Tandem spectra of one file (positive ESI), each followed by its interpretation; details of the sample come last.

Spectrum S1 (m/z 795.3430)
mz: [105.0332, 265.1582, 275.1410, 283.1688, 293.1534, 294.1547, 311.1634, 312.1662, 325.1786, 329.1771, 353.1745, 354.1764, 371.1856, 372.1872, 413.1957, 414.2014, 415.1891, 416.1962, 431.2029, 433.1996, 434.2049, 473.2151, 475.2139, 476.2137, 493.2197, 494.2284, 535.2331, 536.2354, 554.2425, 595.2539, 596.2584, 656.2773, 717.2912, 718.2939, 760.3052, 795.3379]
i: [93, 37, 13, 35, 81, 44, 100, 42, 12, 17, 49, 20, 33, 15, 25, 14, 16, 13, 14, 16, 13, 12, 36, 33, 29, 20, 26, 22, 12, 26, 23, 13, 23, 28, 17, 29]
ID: Neutral losses: H2O + NH3 to 760.3052. No confident formula. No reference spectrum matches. It comes off at 442 s.

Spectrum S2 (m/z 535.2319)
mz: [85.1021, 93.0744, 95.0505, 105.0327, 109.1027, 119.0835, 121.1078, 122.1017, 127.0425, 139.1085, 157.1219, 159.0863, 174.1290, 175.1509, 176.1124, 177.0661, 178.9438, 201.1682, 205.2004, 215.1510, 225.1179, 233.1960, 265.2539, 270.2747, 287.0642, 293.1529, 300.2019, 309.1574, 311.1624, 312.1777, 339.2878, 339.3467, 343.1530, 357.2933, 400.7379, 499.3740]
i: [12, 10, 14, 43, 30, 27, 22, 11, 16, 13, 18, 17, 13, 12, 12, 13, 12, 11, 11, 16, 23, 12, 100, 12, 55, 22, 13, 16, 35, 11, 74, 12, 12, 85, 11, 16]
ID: Ion formula probably C31H35O8+. Another ion of the same compound would help confirm this. Much of the strong signal is not assigned to this ion. It comes off at 460 s.

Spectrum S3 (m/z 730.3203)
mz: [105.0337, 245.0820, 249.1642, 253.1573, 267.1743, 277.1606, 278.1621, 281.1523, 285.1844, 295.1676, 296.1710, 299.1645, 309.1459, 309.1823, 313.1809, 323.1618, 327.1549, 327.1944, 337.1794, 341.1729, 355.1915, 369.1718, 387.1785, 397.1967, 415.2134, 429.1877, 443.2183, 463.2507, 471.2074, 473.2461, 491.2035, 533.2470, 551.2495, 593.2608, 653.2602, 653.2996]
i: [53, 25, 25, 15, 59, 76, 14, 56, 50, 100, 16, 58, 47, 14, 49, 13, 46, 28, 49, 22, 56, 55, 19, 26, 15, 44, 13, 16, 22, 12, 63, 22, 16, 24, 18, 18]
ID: Formula candidates: C41H48NO11+ (score 0.19, explains 95%). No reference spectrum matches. It comes off at 461 s.

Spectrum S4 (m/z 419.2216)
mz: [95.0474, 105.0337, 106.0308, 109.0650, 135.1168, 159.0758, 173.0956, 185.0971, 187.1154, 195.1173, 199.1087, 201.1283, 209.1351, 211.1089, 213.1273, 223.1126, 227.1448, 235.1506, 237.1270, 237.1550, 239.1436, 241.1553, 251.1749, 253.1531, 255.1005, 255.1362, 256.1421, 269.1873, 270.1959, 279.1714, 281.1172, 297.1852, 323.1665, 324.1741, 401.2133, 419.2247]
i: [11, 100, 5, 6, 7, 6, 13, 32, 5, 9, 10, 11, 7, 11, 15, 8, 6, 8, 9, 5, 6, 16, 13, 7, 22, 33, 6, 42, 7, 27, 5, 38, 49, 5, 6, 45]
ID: By mass alone: 135.1168 C10H15+. Formula candidates: C19H35N2O6S+ (score 0.29, explains 96%). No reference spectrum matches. It comes off at 447 s.

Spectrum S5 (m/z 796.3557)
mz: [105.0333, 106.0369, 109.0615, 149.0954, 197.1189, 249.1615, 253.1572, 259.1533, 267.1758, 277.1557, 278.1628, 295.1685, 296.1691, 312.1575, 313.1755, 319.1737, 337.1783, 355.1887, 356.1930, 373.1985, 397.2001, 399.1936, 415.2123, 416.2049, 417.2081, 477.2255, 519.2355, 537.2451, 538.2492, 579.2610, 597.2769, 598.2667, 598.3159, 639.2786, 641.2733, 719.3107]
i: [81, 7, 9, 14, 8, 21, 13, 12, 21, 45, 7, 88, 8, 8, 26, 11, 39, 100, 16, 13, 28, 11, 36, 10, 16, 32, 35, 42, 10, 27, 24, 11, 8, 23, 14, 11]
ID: Ion formula probably C42H54NO14+. It comes off at 457 s.

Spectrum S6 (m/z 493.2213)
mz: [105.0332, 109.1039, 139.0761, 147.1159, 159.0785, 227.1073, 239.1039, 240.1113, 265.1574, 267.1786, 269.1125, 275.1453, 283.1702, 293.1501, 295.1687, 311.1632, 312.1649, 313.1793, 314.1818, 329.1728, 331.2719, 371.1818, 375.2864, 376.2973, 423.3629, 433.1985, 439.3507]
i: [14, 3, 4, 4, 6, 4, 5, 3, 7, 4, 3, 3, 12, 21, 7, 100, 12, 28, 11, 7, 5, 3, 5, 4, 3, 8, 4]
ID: Ion formula probably C29H33O7+. It comes off at 441 s.
Ranked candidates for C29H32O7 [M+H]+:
  Anthoptilide D, CC(=O)OC1C(=O)C=C(C)C2CC3=C(C)C(=O)OC3C=C(C)CCC(OC(=O)c3ccccc3)C21C (0.14)
  C=C1C(=O)C=CC2(C)C1CC1(C(C)(C)O)CC(=O)C(C)=C1C(OC(=O)c1ccccc1)C2OC(C)=O (0.07)
  other (0.79)

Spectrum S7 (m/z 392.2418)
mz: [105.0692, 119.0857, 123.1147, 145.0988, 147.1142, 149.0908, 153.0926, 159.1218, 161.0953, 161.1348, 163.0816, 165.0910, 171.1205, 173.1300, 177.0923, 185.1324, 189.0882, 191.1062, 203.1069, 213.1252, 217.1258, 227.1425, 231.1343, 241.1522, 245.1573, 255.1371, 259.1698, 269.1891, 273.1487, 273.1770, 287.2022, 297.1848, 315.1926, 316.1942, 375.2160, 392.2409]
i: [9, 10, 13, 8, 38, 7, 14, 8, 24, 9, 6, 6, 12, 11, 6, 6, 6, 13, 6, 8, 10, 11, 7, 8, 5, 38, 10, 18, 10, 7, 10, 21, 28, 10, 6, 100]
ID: Neutral losses: NH3 to 375.2160. By mass alone: 119.0857 C9H11+. No confident formula. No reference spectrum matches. It comes off at 437 s.

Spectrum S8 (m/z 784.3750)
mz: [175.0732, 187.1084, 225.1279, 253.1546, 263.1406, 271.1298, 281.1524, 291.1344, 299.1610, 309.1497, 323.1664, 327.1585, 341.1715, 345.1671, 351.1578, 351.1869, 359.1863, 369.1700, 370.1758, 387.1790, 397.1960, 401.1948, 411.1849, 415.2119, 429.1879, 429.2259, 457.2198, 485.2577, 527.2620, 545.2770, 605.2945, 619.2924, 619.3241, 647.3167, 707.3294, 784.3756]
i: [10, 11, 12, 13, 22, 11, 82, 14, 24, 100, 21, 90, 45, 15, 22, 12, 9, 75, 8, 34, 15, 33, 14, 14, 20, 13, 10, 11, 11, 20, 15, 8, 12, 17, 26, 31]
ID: Ion formula probably C38H58NO16+. It comes off at 443 s.

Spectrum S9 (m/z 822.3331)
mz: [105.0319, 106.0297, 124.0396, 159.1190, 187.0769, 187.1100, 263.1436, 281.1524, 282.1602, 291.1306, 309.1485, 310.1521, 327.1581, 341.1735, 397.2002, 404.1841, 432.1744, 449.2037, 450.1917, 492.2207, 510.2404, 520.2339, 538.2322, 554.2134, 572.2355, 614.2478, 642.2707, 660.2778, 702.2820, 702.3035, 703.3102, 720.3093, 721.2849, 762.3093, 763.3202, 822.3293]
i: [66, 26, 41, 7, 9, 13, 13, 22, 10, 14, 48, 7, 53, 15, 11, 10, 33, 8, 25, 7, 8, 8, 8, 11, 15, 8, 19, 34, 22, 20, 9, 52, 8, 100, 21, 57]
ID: Neutral losses: C2H4O2 to 762.3093, C6H10O5 to 660.2778, C6H12O6 to 642.2707. Likely formula C43H51NO15 ([M+H]+, ion C43H52NO15+). It comes off at 466 s.

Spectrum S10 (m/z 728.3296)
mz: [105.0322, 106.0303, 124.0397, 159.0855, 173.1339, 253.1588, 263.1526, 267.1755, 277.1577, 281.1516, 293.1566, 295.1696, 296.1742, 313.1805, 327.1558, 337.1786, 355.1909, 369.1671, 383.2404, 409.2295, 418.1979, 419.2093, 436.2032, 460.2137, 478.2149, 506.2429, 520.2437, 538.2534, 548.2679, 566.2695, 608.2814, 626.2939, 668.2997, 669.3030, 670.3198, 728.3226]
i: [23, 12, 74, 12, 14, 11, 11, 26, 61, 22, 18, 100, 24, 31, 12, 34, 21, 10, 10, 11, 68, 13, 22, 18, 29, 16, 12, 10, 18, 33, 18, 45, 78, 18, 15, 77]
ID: Neutral losses: C6H12O6 to 548.2679. Ion formula probably C38H50NO13+. It comes off at 452 s.

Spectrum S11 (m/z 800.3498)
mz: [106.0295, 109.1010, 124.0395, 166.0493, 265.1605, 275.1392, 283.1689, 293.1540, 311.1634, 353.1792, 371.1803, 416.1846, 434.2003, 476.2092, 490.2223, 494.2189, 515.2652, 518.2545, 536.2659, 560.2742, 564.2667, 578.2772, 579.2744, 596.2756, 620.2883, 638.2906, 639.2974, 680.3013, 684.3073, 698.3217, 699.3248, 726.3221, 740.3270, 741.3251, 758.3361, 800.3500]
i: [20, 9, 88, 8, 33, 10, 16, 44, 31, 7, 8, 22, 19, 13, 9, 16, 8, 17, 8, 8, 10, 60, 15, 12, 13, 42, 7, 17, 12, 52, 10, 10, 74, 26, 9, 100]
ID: Neutral losses: C2H2O to 758.3361, C2H4O2 to 740.3270, C6H12O6 to 620.2883. Likely formula C41H53NO15 ([M+H]+, ion C41H54NO15+). It comes off at 451 s.
Ranked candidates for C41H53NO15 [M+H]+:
  CCC(=O)OC1C2C=C(COC(C)=O)C(OC(=O)C(C)C)C(OC(C)=O)C(OC(=O)c3cccnc3)C(C)(C)C=CC(C)C(=O)C2(OC(C)=O)CC1(C)OC(C)=O (0.18)
  other (0.82)

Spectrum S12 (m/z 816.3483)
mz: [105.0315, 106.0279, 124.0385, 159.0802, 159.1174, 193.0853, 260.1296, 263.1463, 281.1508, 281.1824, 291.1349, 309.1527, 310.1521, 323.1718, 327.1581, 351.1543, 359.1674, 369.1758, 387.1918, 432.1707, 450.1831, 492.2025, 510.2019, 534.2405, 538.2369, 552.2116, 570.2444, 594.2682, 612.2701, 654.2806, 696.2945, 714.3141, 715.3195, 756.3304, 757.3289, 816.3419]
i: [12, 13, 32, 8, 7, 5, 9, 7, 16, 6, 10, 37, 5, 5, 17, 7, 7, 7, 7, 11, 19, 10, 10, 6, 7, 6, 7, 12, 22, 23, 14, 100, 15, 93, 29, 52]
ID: Neutral losses: C2H4O2 to 756.3304. By mass alone: 159.1174 C12H15+. No confident formula. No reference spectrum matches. It comes off at 452 s.

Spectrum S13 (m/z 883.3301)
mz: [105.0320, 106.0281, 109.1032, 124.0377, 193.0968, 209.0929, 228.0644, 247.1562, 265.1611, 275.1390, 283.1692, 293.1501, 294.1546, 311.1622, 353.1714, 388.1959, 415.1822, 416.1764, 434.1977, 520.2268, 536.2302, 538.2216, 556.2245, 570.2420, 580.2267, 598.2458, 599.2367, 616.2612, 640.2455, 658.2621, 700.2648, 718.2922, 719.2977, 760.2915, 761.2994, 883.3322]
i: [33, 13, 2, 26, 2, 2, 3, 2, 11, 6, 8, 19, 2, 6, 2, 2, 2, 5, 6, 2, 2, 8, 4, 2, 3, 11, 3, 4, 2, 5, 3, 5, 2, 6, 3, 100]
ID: [M+H]+ of C47H50N2O15; best candidate, uncertain: euphodendroidin R, C=C1C(OC(=O)c2ccccc2)C(OC(C)=O)C(OC(=O)c2cccnc2)C(C)(C)C=CC(C)C(=O)C2(OC(C)=O)CC(C)(OC(=O)c3cccnc3)C(OC(C)=O)C2C1OC(C)=O. Class: Prenol lipids. It comes off at 445 s.
Ranked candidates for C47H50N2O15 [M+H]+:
  euphodendroidin R, C=C1C(OC(=O)c2ccccc2)C(OC(C)=O)C(OC(=O)c2cccnc2)C(C)(C)C=CC(C)C(=O)C2(OC(C)=O)CC(C)(OC(=O)c3cccnc3)C(OC(C)=O)C2C1OC(C)=O (0.52)
  other (0.48)

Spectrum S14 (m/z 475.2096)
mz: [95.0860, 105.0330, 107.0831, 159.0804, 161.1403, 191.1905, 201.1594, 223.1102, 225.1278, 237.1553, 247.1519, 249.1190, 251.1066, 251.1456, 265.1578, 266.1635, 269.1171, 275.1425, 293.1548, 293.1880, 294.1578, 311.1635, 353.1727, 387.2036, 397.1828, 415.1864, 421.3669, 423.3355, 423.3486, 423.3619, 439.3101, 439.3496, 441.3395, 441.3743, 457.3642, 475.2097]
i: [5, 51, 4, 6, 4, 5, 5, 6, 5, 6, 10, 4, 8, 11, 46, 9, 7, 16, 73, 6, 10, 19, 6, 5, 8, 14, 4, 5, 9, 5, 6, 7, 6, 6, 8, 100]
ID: Ion formula probably C29H31O6+. It comes off at 459 s.

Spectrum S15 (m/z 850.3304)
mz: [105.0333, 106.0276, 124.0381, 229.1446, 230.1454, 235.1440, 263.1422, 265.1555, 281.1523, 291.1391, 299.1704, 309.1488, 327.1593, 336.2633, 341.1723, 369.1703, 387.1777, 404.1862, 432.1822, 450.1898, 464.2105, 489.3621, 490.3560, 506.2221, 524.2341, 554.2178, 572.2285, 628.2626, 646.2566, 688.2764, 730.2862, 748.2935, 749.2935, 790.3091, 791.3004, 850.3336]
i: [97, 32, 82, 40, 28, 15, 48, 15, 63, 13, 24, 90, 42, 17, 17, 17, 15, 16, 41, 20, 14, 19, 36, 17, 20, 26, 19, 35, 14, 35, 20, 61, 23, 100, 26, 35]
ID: Neutral losses: C2H4O2 to 790.3091, C6H10O5 to 688.2764. Likely formula C44H51NO16 ([M+H]+, ion C44H52NO16+). It comes off at 441 s.

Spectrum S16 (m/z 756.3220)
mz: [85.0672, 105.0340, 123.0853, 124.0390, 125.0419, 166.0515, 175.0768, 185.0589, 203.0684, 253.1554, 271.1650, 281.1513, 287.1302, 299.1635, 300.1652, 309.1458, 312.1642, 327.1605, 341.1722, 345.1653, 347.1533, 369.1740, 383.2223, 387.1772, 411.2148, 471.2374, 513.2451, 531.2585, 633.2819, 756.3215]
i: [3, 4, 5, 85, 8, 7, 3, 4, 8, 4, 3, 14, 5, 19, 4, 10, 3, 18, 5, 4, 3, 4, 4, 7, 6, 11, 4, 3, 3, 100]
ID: Ion formula probably C39H50NO14+. It comes off at 441 s.

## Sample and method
Source: Euphorbia cyparissias
Mass spectrometer: Maxis II q-TOF
Preparation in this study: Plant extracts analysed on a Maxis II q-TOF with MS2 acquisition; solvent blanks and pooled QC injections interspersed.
Project: Various plant parts
